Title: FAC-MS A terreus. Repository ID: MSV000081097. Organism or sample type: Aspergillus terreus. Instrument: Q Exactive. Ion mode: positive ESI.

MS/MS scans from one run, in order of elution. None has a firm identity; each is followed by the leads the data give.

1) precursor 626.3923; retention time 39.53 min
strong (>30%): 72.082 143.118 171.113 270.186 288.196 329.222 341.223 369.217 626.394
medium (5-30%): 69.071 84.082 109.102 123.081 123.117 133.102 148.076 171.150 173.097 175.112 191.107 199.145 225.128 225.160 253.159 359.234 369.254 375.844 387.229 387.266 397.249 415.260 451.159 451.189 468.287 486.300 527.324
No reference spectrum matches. No confident formula. By mass alone: 171.150 C9H19N2O+, 171.113 C8H15N2O2+, 143.118 C7H15N2O+, 133.102 C10H13+, 123.117 C9H15+, 123.081 C8H11O+, 109.102 C8H13+.

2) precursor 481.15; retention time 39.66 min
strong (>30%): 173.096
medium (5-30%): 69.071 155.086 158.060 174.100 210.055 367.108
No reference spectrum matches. No confident formula. By mass alone: 155.086 C12H11+.

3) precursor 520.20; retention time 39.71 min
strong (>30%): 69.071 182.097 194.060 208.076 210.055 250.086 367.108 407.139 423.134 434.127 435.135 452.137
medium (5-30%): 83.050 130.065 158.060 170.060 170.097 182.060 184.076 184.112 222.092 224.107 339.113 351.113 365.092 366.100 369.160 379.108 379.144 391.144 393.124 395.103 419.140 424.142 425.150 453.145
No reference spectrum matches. No confident formula. By mass alone: 170.097 C12H12N+, 130.065 C9H8N+. Possible markers: 130.065 (indole methylene).

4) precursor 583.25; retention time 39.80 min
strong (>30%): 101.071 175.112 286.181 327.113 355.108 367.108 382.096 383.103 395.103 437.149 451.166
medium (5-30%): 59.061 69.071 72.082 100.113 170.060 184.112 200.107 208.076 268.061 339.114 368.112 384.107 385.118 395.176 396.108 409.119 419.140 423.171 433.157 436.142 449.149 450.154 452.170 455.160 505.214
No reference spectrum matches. No confident formula. By mass alone: 101.071 C4H9N2O+, 100.113 C6H14N+.

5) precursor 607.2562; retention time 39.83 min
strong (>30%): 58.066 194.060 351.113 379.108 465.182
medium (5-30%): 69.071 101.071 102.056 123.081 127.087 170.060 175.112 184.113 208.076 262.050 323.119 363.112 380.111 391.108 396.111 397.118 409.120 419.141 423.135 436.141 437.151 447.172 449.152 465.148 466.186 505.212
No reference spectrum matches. No confident formula. By mass alone: 127.087 C6H11N2O+, 123.081 C8H11O+, 101.071 C4H9N2O+.

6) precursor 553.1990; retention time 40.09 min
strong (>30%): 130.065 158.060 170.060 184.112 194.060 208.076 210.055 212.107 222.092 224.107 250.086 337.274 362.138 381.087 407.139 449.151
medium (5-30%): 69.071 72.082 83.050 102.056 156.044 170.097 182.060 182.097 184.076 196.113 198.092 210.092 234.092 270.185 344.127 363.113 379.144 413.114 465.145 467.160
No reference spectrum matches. No confident formula. By mass alone: 170.097 C12H12N+, 130.065 C9H8N+, 102.056 C4H8NO2+. Possible markers: 130.065 (indole methylene).

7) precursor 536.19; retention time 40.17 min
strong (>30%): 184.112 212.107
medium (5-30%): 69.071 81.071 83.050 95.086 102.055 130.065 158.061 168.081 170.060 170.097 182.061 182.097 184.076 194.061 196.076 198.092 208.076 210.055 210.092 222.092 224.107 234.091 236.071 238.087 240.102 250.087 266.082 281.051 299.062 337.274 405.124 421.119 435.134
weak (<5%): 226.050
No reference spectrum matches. No confident formula. By mass alone: 170.097 C12H12N+, 130.065 C9H8N+, 102.055 C4H8NO2+.

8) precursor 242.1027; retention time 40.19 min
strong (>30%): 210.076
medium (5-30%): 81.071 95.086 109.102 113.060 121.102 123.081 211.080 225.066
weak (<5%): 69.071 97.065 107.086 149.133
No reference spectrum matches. No confident formula. By mass alone: 123.081 C8H11O+, 113.060 C6H9O2+, 109.102 C8H13+, 95.086 C7H11+.

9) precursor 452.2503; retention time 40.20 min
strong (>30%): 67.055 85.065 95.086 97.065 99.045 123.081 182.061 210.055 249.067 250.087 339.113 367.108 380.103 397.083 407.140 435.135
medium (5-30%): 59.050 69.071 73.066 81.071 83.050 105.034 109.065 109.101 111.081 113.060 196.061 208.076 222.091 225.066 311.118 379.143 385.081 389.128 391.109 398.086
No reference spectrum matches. No confident formula. By mass alone: 123.081 C8H11O+, 113.060 C6H9O2+, 111.081 C7H11O+, 109.101 C8H13+, 109.065 C7H9O+, 99.045 C5H7O2+, 97.065 C6H9O+, 95.086 C7H11+.

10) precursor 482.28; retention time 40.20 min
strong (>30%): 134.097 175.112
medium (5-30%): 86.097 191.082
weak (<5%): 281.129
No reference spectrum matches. No confident formula. By mass alone: 134.097 C9H12N+.

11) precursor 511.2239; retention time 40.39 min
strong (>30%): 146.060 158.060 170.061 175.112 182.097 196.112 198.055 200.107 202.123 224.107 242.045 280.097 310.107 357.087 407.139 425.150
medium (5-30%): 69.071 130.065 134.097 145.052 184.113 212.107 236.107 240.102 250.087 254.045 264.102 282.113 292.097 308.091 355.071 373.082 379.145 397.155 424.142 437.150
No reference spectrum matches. No confident formula. By mass alone: 134.097 C9H12N+, 130.065 C9H8N+. Possible markers: 130.065 (indole methylene).

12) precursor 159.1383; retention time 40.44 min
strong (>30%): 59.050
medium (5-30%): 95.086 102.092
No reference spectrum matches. No confident formula. By mass alone: 102.092 C5H12NO+.

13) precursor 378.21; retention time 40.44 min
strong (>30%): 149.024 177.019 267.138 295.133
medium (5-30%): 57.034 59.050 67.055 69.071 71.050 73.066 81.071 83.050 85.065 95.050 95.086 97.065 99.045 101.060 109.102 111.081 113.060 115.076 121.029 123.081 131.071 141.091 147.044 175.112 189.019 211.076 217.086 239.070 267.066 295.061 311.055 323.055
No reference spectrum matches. No confident formula. By mass alone: 141.091 C8H13O2+, 131.071 C6H11O3+, 123.081 C8H11O+, 115.076 C6H11O2+, 113.060 C6H9O2+, 111.081 C7H11O+, 109.102 C8H13+, 101.060 C5H9O2+, 99.045 C5H7O2+, 95.050 C6H7O+.

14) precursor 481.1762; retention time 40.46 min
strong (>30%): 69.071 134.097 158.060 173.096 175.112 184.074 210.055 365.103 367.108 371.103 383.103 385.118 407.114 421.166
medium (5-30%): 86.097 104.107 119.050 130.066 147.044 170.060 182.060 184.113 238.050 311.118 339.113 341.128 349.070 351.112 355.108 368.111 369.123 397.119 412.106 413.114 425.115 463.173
Probably not a sample metabolite as such: calcium adduct ion, CaC14H37N2O11S+.

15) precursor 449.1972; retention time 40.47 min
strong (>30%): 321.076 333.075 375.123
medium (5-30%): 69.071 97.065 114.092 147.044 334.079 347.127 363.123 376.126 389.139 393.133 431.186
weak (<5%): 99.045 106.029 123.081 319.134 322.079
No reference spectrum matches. No confident formula. By mass alone: 114.092 C6H12NO+, 97.065 C6H9O+.
